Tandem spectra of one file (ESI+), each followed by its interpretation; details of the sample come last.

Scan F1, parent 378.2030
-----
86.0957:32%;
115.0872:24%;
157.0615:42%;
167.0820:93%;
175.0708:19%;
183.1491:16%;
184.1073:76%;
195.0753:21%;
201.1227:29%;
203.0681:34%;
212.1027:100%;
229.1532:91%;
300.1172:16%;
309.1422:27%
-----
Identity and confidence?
Probably not a sample metabolite as such: magnesium adduct ion, MgC18H30N2O5+. It comes off at 3.3 min.

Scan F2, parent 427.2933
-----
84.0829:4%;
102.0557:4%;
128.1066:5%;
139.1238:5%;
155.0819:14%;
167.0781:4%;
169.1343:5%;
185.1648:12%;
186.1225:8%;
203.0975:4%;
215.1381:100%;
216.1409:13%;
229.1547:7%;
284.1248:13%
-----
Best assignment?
Likely formula C21H38N4O5 ([M+H]+, ion C21H39N4O5+). It comes off at 3.1 min.
Ranked candidates for C21H38N4O5 [M+H]+: 17% CC(C)CC(NC(=O)C(N)C(C)C)C(=O)N1CCCC1C(=O)NC(C(=O)O)C(C)C; 9% CCC(C)C(NC(=O)C(N)C(C)C)C(=O)N1CCCC1C(=O)NC(C(=O)O)C(C)C (in silico); 74% other
Assigned peaks: 128.1066 C7H14NO+; 139.1238 C8H15N2+; 155.0819 C7H11N2O2+; 169.1343 C9H17N2O+; 185.1648 C10H21N2O+; 186.1225 C8H16N3O2+; 215.1381 C10H19N2O3+; 229.1547 C11H21N2O3+ loss of C10H18N2O2; 284.1248 C12H18N3O5+ loss of C9H21N

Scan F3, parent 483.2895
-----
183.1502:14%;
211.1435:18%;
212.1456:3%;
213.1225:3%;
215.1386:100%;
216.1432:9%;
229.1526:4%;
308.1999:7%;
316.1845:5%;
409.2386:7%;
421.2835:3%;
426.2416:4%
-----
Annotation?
Ranked ion formulas (unconfirmed): C25H43N2O5S+, score 0.17. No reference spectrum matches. It comes off at 3.4 min.

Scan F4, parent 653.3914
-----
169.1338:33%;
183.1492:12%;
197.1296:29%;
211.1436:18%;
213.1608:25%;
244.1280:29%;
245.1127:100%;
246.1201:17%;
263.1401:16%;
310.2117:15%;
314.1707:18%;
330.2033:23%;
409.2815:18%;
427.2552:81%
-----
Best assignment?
Likely formula C31H52N6O9 ([M+H]+, ion C31H53N6O9+). It comes off at 3.2 min.
Ranked candidates for C31H52N6O9 [M+H]+: 33% CC(C)CC(NC(=O)C(N)C(C)C)C(=O)N1CCCC1C(=O)NC(C(=O)N1CCCC1C(=O)NC(CCC(=O)O)C(=O)O)C(C)C; 67% other
Assigned peaks: 169.1338 C9H17N2O+; 183.1492 C10H19N2O+; 197.1296 C10H17N2O2+; 211.1436 C11H19N2O2+; 213.1608 C11H21N2O2+; 246.1201 C8H16N5O4+; 263.1401 C14H19N2O3+

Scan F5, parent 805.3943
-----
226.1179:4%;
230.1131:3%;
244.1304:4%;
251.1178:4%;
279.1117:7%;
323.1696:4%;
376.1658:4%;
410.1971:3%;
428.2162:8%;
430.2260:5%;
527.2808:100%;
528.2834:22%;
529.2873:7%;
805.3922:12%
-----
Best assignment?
Likely formula C37H56N8O10S ([M+H]+, ion C37H57N8O10S+). It comes off at 3.5 min.
Ranked candidates for C37H56N8O10S [M+H]+: 21% CSCCC(N)C(=O)NC(Cc1ccccc1)C(=O)N1CCCC1C(=O)N1CCCC1C(=O)NC(CCC(N)=O)C(=O)NC(CO)C(=O)NC(C(=O)O)C(C)C (in silico); 79% other

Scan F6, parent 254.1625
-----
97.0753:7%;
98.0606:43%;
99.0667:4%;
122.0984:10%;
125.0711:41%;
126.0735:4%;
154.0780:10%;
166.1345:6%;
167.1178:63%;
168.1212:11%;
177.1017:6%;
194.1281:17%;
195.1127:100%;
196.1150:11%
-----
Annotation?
Tentatively Verpacamide A, NC(N)=NCCCC1NC(=O)C2CCCN2C1=O or a related isomer (C11H19N5O2, [M+H]+). Likely class: Carboxylic acids and derivatives. It comes off at 0.4 min.
Ranked candidates for C11H19N5O2 [M+H]+: 67% Verpacamide A, NC(N)=NCCCC1NC(=O)C2CCCN2C1=O; 33% other
Assigned peaks: 97.0753 C5H9N2+ loss of C6H11N3O2; 98.0606 C5H8NO+ loss of C6H12N4O; 122.0984 C8H12N+ loss of C3H8N4O2; 125.0711 C6H9N2O+ loss of C5H11N3O; 166.1345 C9H16N3+ loss of C2H4N2O2; 167.1178 C9H15N2O+ loss of C2H5N3O; 177.1017 C10H13N2O+ loss of CH7N3O; 194.1281 C10H16N3O+ loss of CH4N2O; 195.1127 C10H15N2O2+ loss of CH5N3

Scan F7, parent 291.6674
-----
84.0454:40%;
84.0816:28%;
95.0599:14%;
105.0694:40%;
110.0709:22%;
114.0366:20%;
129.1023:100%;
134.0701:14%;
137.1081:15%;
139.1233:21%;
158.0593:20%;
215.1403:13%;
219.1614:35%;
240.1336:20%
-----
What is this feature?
Low-mass fragments fit 84.0816 C5H10N+, 84.0454 C4H6NO+. No formula scored well. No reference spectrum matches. It comes off at 0.8 min.

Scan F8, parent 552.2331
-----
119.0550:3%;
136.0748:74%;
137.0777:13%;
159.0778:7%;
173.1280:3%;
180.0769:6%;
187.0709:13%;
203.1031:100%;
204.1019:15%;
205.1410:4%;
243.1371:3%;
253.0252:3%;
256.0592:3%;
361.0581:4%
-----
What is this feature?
Tentatively CC(NC(=O)C(N)CC(=O)O)C(=O)NC(Cc1ccc(O)cc1)C(=O)N1CCCC1C(=O)NC(CO)C(=O)O or a related isomer (C24H33N5O10, [M+H]+). Likely class: Polypeptides. It comes off at 1.4 min.
Ranked candidates for C24H33N5O10 [M+H]+: 23% CC(NC(=O)C(N)CC(=O)O)C(=O)NC(Cc1ccc(O)cc1)C(=O)N1CCCC1C(=O)NC(CO)C(=O)O; 3% NCC(=O)NC(CCC(=O)O)C(=O)NC(Cc1ccc(O)cc1)C(=O)N1CCCC1C(=O)NC(CO)C(=O)O (in silico); 74% other
Assigned peaks: 136.0748 C8H10NO+; 159.0778 C6H11N2O3+; 180.0769 C8H10N3O2+; 187.0709 C7H11N2O4+; 203.1031 C8H15N2O4+; 204.1019 C12H14NO2+

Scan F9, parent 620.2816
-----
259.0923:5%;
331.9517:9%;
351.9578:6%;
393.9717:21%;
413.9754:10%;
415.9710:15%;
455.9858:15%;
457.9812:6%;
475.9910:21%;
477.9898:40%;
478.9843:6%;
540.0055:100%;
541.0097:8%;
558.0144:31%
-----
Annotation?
Tentative composition C25H42N5O13+. A better scan would help confirm this. Much of the strong signal is not assigned to this ion. It comes off at 0.8 min.

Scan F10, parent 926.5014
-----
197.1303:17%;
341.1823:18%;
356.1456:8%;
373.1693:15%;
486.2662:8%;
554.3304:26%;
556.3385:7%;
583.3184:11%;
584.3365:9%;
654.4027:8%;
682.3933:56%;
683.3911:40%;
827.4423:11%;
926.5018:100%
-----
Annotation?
Likely formula C45H67N9O12 ([M+H]+, ion C45H68N9O12+). A better scan would help confirm this. It comes off at 3.6 min.
Assigned peaks: 197.1303 C10H17N2O2+; 926.5018 precursor

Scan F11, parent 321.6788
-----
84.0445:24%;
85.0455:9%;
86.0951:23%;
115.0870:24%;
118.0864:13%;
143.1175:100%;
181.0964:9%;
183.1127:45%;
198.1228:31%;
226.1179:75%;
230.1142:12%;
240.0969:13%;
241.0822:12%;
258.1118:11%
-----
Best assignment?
Low-mass fragments fit 118.0864 C5H12NO2+, 115.0870 C5H11N2O+, 86.0951 C5H12N+. No formula scored well. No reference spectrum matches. It comes off at 3.0 min.

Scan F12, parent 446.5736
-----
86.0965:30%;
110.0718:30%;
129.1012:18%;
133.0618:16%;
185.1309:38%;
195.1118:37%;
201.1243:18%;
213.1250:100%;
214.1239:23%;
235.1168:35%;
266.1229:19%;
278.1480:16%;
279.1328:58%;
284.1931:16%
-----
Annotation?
Low-mass fragments fit 86.0965 C5H12N+. No formula scored well. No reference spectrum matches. It comes off at 2.7 min.

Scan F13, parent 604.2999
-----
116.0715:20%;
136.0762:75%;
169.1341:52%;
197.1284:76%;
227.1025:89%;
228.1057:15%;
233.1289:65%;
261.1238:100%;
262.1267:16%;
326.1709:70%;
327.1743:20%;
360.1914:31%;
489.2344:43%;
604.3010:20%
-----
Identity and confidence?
[M+H]+ of C29H41N5O9; probably beta-casochemotide-1, CC(C)C(NC(=O)C1CCCN1C(=O)C(N)Cc1ccc(O)cc1)C(=O)NC(CCC(=O)O)C(=O)N1CCCC1C(=O)O or a near isomer. Likely class: Polypeptides. It comes off at 2.9 min.
Ranked candidates for C29H41N5O9 [M+H]+: 74% beta-casochemotide-1, CC(C)C(NC(=O)C1CCCN1C(=O)C(N)Cc1ccc(O)cc1)C(=O)NC(CCC(=O)O)C(=O)N1CCCC1C(=O)O; 26% other
Assigned peaks: 116.0715 C5H10NO2+; 136.0762 C8H10NO+; 169.1341 C9H17N2O+; 197.1284 C10H17N2O2+; 227.1025 C10H15N2O4+; 233.1289 C13H17N2O2+; 261.1238 C14H17N2O3+; 489.2344 C24H33N4O7+ loss of C5H9NO2; 604.3010 precursor

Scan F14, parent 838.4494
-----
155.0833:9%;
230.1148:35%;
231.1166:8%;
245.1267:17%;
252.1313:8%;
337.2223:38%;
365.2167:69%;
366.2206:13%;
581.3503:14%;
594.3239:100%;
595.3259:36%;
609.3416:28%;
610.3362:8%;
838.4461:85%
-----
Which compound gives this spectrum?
Tentatively CCC(C)C(NC(=O)C1CCCN1C(=O)CNC(=O)C1CCCN1C(=O)C(Cc1ccccc1)NC(=O)C1CCCN1)C(=O)N1CCCC1C(=O)NC(CC(N)=O)C(=O)O or a related isomer (C41H59N9O10, [M+H]+). Likely class: Peptidomimetics. It comes off at 3.5 min.
Ranked candidates for C41H59N9O10 [M+H]+: 50% CCC(C)C(NC(=O)C1CCCN1C(=O)CNC(=O)C1CCCN1C(=O)C(Cc1ccccc1)NC(=O)C1CCCN1)C(=O)N1CCCC1C(=O)NC(CC(N)=O)C(=O)O; 5% CC(C)CC(NC(=O)C1CCCN1C(=O)CNC(=O)C1CCCN1C(=O)C(Cc1ccccc1)NC(=O)C1CCCN1)C(=O)N1CCCC1C(=O)NC(CC(N)=O)C(=O)O (in silico); 45% other
Assigned peaks: 155.0833 C7H11N2O2+; 838.4461 precursor

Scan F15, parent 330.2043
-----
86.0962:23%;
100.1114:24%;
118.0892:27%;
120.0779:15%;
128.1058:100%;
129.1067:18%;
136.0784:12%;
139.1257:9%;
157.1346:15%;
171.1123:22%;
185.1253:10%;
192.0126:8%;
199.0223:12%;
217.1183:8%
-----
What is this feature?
Likely formula C15H27N3O5 ([M+H]+, ion C15H28N3O5+). A better scan would help confirm this. It comes off at 2.9 min.
Assigned peaks: 86.0962 C5H12N+; 100.1114 C6H14N+; 120.0779 C3H10N3O2+; 128.1058 C7H14NO+; 157.1346 C8H17N2O+ loss of C7H11NO4; 171.1123 C8H15N2O2+ loss of C7H13NO3; 217.1183 C9H17N2O4+ loss of C6H11NO

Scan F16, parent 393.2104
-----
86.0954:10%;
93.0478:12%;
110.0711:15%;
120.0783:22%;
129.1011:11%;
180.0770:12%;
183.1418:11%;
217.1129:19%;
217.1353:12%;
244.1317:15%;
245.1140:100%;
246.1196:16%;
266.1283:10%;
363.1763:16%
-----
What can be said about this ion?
Low-mass fragments fit 86.0954 C5H12N+. No formula scored well. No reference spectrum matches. It comes off at 2.5 min.

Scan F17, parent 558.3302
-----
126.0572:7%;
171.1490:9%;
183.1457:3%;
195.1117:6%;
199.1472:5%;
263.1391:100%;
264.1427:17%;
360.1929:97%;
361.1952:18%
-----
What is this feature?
[M+H]+ of C29H43N5O6; probably CC(C)C(N)C(=O)NC(C(=O)N1CCCC1C(=O)N1CCCC1C(=O)NC(Cc1ccccc1)C(=O)O)C(C)C or a near isomer. Likely class: Polypeptides. It comes off at 3.5 min.
Ranked candidates for C29H43N5O6 [M+H]+: 77% CC(C)C(N)C(=O)NC(C(=O)N1CCCC1C(=O)N1CCCC1C(=O)NC(Cc1ccccc1)C(=O)O)C(C)C; 23% other
Assigned peaks: 171.1490 C9H19N2O+; 199.1472 C15H19+; 263.1391 C14H19N2O3+; 360.1929 C19H26N3O4+ loss of C10H18N2O2

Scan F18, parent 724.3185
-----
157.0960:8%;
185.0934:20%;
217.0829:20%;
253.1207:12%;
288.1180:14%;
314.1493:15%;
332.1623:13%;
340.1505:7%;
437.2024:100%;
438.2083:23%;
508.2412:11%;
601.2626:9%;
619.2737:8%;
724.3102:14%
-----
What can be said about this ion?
Likely formula C31H45N7O13 ([M+H]+, ion C31H46N7O13+). Likely class: Polypeptides. It comes off at 2.8 min.
Ranked candidates for C31H45N7O13 [M+H]+: 16% CC(NC(=O)C(CCC(=O)O)NC(=O)C(N)CO)C(=O)N1CCCC1C(=O)NC(CO)C(=O)NC(Cc1ccccc1)C(=O)NC(CO)C(=O)O (in silico); 4% CC(NC(=O)C(CO)NC(=O)C(N)CCC(=O)O)C(=O)N1CCCC1C(=O)NC(CO)C(=O)NC(Cc1ccccc1)C(=O)NC(CO)C(=O)O (in silico); 80% other
Assigned peaks: 185.0934 C8H13N2O3+; 619.2737 C28H39N6O10+ loss of C3H7NO3; 724.3102 precursor

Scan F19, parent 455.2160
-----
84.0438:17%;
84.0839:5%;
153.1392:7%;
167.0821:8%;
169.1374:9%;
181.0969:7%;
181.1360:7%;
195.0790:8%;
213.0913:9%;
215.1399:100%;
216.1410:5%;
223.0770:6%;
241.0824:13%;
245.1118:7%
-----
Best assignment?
Likely formula C20H30N4O8 ([M+H]+, ion C20H31N4O8+). A better scan would help confirm this. It comes off at 2.4 min.
Ranked candidates for C20H30N4O8 [M+H]+: 13% CC(C)C(NC(=O)C1CCCN1C(=O)C(CCC(=O)O)NC(=O)C1CCC(=O)N1)C(=O)O (in silico); 87% other
Assigned peaks: 84.0438 C4H6NO+; 153.1392 C9H17N2+; 167.0821 C8H11N2O2+; 181.0969 C9H13N2O2+; 213.0913 C14H13O2+; 215.1399 C10H19N2O3+; 223.0770 C15H11O2+; 241.0824 C10H13N2O5+

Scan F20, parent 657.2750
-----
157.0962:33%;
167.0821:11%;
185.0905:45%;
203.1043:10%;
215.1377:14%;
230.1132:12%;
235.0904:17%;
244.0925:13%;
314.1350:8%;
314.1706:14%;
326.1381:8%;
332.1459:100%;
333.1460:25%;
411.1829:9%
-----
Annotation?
Likely formula C27H40N6O13 ([M+H]+, ion C27H41N6O13+). A better scan would help confirm this. It comes off at 2.5 min.
Ranked candidates for C27H40N6O13 [M+H]+: 18% CC(C)C(NC(=O)C(CC(=O)O)NC(=O)C1CCC(=O)N1)C(=O)N1CCCC1C(=O)NC(CO)C(=O)NC(CCC(=O)O)C(=O)O (in silico); 82% other
Assigned peaks: 157.0962 C7H13N2O2+; 167.0821 C8H11N2O2+; 230.1132 C9H16N3O4+; 235.0904 C8H15N2O6+; 244.0925 C9H14N3O5+; 314.1350 C13H20N3O6+

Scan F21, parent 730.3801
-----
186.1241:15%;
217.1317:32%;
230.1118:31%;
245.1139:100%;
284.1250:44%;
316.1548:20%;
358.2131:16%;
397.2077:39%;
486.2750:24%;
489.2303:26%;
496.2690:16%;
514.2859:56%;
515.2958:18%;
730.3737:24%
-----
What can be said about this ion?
No formula scored well. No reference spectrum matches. It comes off at 3.3 min.

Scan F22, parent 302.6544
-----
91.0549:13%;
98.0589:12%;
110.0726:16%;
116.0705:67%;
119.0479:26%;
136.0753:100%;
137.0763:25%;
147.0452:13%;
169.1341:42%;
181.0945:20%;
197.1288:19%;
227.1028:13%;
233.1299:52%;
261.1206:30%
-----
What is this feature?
No formula scored well. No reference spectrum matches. It comes off at 2.9 min.

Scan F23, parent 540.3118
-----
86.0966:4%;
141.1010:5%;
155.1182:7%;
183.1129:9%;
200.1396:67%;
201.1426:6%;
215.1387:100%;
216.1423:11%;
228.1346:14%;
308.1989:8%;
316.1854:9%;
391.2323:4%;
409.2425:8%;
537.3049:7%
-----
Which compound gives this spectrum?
Ranked ion formulas (unconfirmed): C27H46N3O6S+, score 0.14. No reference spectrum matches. It comes off at 3.5 min.

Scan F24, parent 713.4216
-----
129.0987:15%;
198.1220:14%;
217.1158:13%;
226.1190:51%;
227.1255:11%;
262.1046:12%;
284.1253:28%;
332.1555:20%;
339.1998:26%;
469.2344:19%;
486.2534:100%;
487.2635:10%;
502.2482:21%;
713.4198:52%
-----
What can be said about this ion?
Likely formula C32H56N8O10 ([M+H]+, ion C32H57N8O10+). Likely class: Carboxylic acids and derivatives. A better scan would help confirm this. It comes off at 2.7 min.
Assigned peaks: 226.1190 C10H16N3O3+; 502.2482 C21H36N5O9+; 713.4198 precursor

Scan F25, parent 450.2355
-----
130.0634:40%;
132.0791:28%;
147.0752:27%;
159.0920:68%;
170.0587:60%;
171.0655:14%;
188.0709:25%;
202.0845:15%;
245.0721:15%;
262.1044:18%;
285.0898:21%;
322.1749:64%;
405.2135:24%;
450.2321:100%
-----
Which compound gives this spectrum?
Mass differences fit CH3NO to 405.2135. Low-mass fragments fit 147.0752 C5H11N2O3+. No formula scored well. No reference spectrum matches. It comes off at 1.1 min.

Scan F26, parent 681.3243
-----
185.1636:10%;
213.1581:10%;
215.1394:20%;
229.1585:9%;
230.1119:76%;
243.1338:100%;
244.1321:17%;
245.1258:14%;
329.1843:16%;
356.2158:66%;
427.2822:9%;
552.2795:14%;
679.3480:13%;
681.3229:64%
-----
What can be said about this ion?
Tentatively CC(NC(=O)C(N)C(C)C)C(=O)N1CCCC1C(=O)NC(Cc1ccccc1)C(=O)N1CCCC1C(=O)NC(CCC(=O)O)C(=O)O or a related isomer (C32H46N6O9, [M+Na]+). Likely class: Carboxylic acids and derivatives. Another ion of the same compound would help confirm this. It comes off at 3.3 min.
Assigned peaks: 552.2795 C27H39N5NaO6+ loss of C5H7NO3; 681.3229 precursor

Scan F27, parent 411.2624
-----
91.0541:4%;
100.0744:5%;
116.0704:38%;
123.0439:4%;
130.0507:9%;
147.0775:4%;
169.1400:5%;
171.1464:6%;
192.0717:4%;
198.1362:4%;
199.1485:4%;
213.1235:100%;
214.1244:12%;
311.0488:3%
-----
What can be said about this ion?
[M+H]+ of C20H34N4O5; probably CC(C)C(N)C(=O)NC(C(=O)N1CCCC1C(=O)N1CCCC1C(=O)O)C(C)C or a near isomer. Likely class: Polypeptides. It comes off at 2.1 min.
Ranked candidates for C20H34N4O5 [M+H]+: 76% CC(C)C(N)C(=O)NC(C(=O)N1CCCC1C(=O)N1CCCC1C(=O)O)C(C)C; 24% other
Assigned peaks: 116.0704 C5H10NO2+; 123.0439 C7H7O2+; 130.0507 C5H8NO3+; 199.1485 C15H19+; 213.1235 C10H17N2O3+ loss of C10H18N2O2

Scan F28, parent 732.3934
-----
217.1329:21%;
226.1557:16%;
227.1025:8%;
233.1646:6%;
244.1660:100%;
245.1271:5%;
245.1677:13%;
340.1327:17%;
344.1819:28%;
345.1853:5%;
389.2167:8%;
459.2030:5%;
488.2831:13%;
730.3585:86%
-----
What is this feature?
Likely formula C35H53N7O10 ([M+H]+, ion C35H54N7O10+). A better scan would help confirm this. It comes off at 3.4 min.
Assigned peaks: 217.1329 C13H17N2O+; 226.1557 C11H20N3O2+; 233.1646 C14H21N2O+; 244.1660 C11H22N3O3+

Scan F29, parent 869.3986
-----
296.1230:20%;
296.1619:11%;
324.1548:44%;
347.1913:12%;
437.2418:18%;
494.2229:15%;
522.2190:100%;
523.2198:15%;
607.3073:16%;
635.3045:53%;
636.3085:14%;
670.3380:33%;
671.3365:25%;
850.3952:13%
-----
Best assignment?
Tentative composition C37H58N9O15+. What was isolated is the M+1 isotope of that ion. It comes off at 3.0 min.

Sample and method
MS platform: maXis
Treatment: Glycocholic acid
Time: 6 h
Setting: bioreactor
Dataset: Bile Acid Bioreactor Samples
MassIVE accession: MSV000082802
